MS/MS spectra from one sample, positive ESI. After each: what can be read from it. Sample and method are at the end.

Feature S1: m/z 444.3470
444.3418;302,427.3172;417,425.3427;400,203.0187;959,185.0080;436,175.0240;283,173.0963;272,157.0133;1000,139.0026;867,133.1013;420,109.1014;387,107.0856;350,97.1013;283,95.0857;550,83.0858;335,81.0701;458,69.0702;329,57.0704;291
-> Composition C28H46NO3+; not identified further. Another ion of the same compound would help confirm this. (p = 0.91). RT 5.0 min.
Peak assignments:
  57.0704 C4H9+
  69.0702 C5H9+
  81.0701 C6H9+
  83.0858 C6H11+
  95.0857 C7H11+
  97.1013 C7H13+
  107.0856 C8H11+
  109.1014 C8H13+
  133.1013 C10H13+
  173.0963 C12H13O+

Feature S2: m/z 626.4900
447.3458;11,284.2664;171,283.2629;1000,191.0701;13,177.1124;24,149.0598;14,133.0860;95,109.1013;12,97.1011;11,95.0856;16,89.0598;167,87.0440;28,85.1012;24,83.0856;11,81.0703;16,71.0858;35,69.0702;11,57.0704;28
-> Small ions: 89.0598 C4H9O2+. Often a marker: 89.0598 (polyethylene glycol unit); isomers are possible. Ranked ion formulas (unconfirmed): C36H69NO5P+ (90% of fragment height). RT 5.2 min.

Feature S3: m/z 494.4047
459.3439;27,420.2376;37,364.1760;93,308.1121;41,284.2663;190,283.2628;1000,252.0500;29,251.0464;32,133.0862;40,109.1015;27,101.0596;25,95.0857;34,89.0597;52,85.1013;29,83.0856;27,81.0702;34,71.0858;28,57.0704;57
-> Composition C26H56NO7+; not identified further. A better scan would help confirm this. Much of the strong signal is not assigned to this ion. RT 5.2 min.

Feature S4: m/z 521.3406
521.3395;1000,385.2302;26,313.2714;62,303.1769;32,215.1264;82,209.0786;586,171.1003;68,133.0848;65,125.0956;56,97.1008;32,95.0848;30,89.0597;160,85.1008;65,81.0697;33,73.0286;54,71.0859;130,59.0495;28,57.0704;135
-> Small ions: 97.1008 C7H13+, 89.0597 C4H9O2+, 85.1008 C6H13+, 81.0697 C6H9+, 73.0286 C3H5O2+, 71.0859 C5H11+, 57.0704 C4H9+. Often a marker: 89.0597 (polyethylene glycol unit); isomers are possible. RT 5.2 min.

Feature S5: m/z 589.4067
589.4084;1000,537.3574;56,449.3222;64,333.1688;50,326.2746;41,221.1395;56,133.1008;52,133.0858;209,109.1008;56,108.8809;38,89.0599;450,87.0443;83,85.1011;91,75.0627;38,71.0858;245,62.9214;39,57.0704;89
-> Ion C33H58NaO7+, likely [M+Na]+ of C33H58O7; structure open. Another ion of the same compound would help confirm this. (p = 0.79). RT 5.4 min.
Peak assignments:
  57.0704 C4H9+
  71.0858 C5H11+
  85.1011 C6H13+
  87.0443 C4H7O2+
  109.1008 C8H13+
  133.1008 C10H13+
  333.1688 C17H26NaO5+
  449.3222 C25H46NaO5+
  589.4084 C33H58NaO7+ precursor

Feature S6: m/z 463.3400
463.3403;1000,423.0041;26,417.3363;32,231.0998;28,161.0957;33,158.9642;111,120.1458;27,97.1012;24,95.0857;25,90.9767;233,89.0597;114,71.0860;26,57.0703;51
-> Mass differences fit CH2O2 to 417.3363. Small ions: 97.1012 C7H13+, 95.0857 C7H11+, 89.0597 C4H9O2+, 71.0860 C5H11+, 57.0703 C4H9+. Often a marker: 89.0597 (polyethylene glycol unit); isomers are possible. RT 5.4 min.

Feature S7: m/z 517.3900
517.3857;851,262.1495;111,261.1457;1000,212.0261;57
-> Ion C30H54NaO5+, likely [M+Na]+ of C30H54O5; structure open. A better scan would help confirm this. (p = 0.78). RT 5.7 min.
Peak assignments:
  261.1457 C14H22NaO3+
  517.3857 C30H54NaO5+ precursor

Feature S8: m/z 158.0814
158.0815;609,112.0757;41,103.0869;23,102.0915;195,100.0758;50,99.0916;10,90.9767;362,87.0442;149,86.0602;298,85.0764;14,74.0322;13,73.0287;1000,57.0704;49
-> Best ion formula, uncertain: C7H12NO3+. (p = 0.81). RT 6.2 min.
Peak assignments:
  57.0704 C4H9+
  73.0287 C3H5O2+ loss of C4H7NO
  86.0602 C4H8NO+ loss of C3H4O2
  87.0442 C4H7O2+ loss of C3H5NO
  100.0758 C5H10NO+ loss of C2H2O2
  102.0915 C5H12NO+ loss of C2O2
  112.0757 C6H10NO+ loss of CH2O2
  158.0815 C7H12NO3+ precursor

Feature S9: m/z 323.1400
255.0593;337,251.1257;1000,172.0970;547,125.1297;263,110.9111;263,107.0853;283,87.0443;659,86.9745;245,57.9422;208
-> Small ions: 107.0853 C8H11+, 87.0443 C4H7O2+. RT 6.4 min.

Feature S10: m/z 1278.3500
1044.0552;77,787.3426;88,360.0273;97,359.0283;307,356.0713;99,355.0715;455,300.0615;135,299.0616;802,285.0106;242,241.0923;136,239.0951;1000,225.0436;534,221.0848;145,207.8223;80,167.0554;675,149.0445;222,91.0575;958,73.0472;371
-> Reads as siloxane background ion. (p = 0.95). RT 6.9 min.

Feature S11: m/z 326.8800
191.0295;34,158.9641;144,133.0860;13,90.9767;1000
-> Reads as inorganic or metal-containing ion. A better scan would help confirm this. (p = 0.76). RT 6.9 min.

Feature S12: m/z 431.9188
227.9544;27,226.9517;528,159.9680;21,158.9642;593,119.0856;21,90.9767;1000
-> Reads as inorganic or metal-containing ion. (p = 0.80). RT 7.6 min.

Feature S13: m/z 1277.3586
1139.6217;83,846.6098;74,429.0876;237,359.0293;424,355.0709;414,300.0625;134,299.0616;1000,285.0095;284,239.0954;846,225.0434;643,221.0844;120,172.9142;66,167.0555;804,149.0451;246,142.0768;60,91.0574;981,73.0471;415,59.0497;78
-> Reads as siloxane background ion. (p = 0.95). RT 7.6 min.

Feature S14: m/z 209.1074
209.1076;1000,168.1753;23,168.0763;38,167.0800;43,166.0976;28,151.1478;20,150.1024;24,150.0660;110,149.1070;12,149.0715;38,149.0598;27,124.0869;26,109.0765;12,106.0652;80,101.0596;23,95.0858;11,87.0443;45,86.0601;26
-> Small ions: 109.0765 C6H9N2+, 95.0858 C7H11+, 86.0601 C4H8NO+. RT 7.7 min.

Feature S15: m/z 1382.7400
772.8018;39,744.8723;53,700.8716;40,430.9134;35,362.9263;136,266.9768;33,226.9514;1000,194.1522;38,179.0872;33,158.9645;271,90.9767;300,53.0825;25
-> Probably not a sample metabolite as such: salt cluster ion, C20O20F30Na11+. (p = 0.59). RT 7.7 min.

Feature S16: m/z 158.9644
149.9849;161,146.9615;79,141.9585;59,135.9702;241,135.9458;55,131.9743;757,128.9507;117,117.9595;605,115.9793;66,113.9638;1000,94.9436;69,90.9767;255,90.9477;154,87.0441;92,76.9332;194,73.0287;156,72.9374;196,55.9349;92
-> Reads as inorganic or metal-containing ion. (p = 0.80). RT 7.7 min.

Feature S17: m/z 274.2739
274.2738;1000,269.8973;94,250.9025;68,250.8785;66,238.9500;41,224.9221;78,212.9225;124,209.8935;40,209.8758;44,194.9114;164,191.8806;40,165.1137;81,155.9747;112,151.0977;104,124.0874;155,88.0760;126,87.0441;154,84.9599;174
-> Best ion formula, uncertain: C16H36NO2+. RT 7.7 min.

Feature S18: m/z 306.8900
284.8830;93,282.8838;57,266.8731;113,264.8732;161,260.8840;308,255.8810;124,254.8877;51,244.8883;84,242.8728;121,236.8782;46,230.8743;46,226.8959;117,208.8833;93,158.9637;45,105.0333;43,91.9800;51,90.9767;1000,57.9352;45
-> Reads as inorganic or metal-containing ion. (p = 0.80). RT 7.8 min.

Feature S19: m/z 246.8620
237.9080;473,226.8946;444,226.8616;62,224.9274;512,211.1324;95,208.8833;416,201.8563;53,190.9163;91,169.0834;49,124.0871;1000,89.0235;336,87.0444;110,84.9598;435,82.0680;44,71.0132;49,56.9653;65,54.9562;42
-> Reads as inorganic or metal-containing ion. (p = 0.80). RT 8.0 min.

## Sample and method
Species: Homo sapiens
Acquired on: Q Exactive
Time: day 1
Extract: ethanol-water (9:1)
Method: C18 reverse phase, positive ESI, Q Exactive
Material: oral cavity swab
